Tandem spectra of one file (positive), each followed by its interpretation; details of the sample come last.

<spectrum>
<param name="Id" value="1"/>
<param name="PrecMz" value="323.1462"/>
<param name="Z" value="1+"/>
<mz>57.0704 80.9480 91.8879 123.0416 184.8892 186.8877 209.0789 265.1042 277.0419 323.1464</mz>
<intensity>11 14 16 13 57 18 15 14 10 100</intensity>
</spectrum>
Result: Ion formula probably C15H24NaO6+. Another ion of the same compound would help confirm this. RT 6.6 min.

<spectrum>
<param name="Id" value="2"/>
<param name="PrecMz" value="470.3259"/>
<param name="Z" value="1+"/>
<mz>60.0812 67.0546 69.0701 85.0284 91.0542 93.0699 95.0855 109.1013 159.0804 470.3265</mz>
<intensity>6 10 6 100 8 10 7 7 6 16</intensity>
<assignment>"C3H10N+" "C5H7+" "C5H9+" "C4H5O2+" "C7H7+" "C7H9+" "C7H11+" "C8H13+" "C11H11O+" "C29H44NO4+ precursor"</assignment>
</spectrum>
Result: Probably CAR 22:6;O, C29H45NO5, as [M+H-H2O]+. RT 5.2 min.

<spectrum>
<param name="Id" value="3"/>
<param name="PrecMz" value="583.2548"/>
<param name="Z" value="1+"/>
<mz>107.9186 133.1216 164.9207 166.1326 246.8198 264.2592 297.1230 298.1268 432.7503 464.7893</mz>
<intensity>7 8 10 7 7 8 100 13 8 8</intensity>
<assignment>"" "C7H17O2+" "" "" "" "" "C17H17N2O3+" "" "" ""</assignment>
</spectrum>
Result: Ion C33H35N4O6+, likely [M+H]+ of C33H34N4O6; structure open. RT 4.3 min.

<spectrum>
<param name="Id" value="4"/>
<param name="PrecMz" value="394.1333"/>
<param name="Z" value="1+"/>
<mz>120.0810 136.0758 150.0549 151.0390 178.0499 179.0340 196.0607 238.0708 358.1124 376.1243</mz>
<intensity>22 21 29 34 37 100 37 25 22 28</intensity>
<assignment>"C8H10N+" "C8H10NO+" "C8H8NO2+" "C8H7O3+" "C9H8NO3+" "C9H7O4+" "C9H10NO4+" "" "C15H20NO9+" "C15H22NO10+"</assignment>
</spectrum>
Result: [M+H]+ of C15H23NO11; a weak lead is CC(=O)NC1C(O)CC(O)(C(=O)O)OC1C(OC(C)=O)C(O)COC(C)=O or something close to it. RT 0.4 min.
Candidates for C15H23NO11 [M+H]+, with the chance of each: CC(=O)NC1C(O)CC(O)(C(=O)O)OC1C(OC(C)=O)C(O)COC(C)=O 37%; CC(=O)NC1C(O)CC(O)(C(=O)O)OC1C(O)C(COC(C)=O)OC(C)=O 14%; CC(=O)NC(C(O)CC(=O)C(=O)O)C(O)C(OC(C)=O)C(O)COC(C)=O 6%; CC(=O)NC(C(O)CC(=O)C(=O)O)C(O)C(O)C(COC(C)=O)OC(C)=O 4%; other 39%

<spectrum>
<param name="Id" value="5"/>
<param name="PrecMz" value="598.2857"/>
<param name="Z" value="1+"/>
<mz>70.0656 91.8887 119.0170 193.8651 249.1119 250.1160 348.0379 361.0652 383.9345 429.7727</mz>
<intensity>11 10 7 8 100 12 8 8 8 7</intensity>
<assignment>"" "" "" "" "C14H17O4+" "" "" "" "" ""</assignment>
</spectrum>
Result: Ion formula probably C29H44NO12+. RT 2.8 min.
Candidates for C29H40O12 [M+NH4]+, with the chance of each: COc1cc2c(c(OC)c1O)C(c1cc(OC)c(OC)c(OC)c1)C(COC1OC(C)C(O)C(O)C1O)C(CO)C2 10%; other 90%

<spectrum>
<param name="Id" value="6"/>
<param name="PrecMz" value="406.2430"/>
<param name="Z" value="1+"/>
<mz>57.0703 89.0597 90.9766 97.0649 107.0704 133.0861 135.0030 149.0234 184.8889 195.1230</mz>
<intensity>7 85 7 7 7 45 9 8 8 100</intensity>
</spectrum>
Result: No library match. Candidate ion formulas, none certain: C19H36NO8+ (76% of fragment height). Top candidate: [M+NH4]+ of C19H32O8. Under C19H36NO8+: main product ions: 195.1230 C8H19O5+, 149.0234 C8H5O3+, 133.0861 C6H13O3+, 107.0704 C4H11O3+, 97.0649 C6H9O+, 89.0597 C4H9O2+, 57.0703 C4H9+. RT 6.6 min.

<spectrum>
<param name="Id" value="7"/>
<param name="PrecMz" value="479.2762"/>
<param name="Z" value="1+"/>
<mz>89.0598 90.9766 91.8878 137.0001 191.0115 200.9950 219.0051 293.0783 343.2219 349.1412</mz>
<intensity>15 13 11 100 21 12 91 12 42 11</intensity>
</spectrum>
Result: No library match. No confident formula. By mass alone: 89.0598 C4H9O2+. RT 6.1 min.

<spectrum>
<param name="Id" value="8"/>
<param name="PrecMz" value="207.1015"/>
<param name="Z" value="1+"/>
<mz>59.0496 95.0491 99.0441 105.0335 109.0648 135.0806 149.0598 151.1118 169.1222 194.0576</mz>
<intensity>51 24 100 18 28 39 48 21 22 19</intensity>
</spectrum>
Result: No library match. No confident formula. By mass alone: 151.1118 C10H15O+, 135.0806 C9H11O+, 109.0648 C7H9O+, 99.0441 C5H7O2+, 95.0491 C6H7O+, 59.0496 C3H7O+. RT 2.2 min.

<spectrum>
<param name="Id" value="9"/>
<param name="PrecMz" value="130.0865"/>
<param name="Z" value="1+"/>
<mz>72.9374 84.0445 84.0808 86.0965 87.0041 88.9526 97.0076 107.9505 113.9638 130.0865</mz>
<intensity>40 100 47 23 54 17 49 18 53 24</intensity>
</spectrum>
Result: Ion C6H12NO2+, likely [M+H]+ of C6H11NO2; structure open. Much of the strong signal is not assigned to this ion. RT 1.1 min.

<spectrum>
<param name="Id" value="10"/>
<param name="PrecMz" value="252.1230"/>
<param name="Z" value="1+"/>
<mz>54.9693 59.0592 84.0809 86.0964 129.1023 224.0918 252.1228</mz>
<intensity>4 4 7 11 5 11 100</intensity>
<assignment>"" "" "C5H10N+" "C5H12N+" "" "C11H14NO4+" "C13H18NO4+ precursor"</assignment>
</spectrum>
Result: Ion formula probably C13H18NO4+. RT 1.8 min.
Candidates for C13H17NO4 [M+H]+, with the chance of each: CCOC(=O)c1cc(C(=O)OCC)c(C)nc1C 22%; other 78%

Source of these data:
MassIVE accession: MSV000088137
